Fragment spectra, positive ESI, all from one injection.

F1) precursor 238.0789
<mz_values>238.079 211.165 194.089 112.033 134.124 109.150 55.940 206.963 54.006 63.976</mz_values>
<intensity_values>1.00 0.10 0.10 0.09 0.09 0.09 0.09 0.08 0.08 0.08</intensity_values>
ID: Ion formula probably C8H13N3NaO4+. A better scan would help confirm this. Observed at 4.6 min. Energy setting: 35.

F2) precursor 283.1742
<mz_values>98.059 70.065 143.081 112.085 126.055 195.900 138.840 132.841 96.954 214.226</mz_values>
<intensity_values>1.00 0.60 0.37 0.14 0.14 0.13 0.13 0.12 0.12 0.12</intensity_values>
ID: No annotation. Observed at 4.7 min. Energy setting: 35.

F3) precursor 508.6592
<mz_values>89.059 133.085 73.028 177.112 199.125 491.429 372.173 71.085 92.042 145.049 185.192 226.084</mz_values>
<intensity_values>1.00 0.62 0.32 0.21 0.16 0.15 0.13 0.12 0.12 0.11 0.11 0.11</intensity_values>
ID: Unassigned. The spectrum may be mixed. Observed at 4.7 min. Energy setting: 35.

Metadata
Sample origin: Homo sapiens
Mass spectrometer: Obitrap ID-X Tribrid
Sample: material: tibial bone; method: HILIC, positive ESI, metabolomics; decomposition stage: Skeletonised; clinical group: deceased body donor; time: 834 days post-mortem
Dataset: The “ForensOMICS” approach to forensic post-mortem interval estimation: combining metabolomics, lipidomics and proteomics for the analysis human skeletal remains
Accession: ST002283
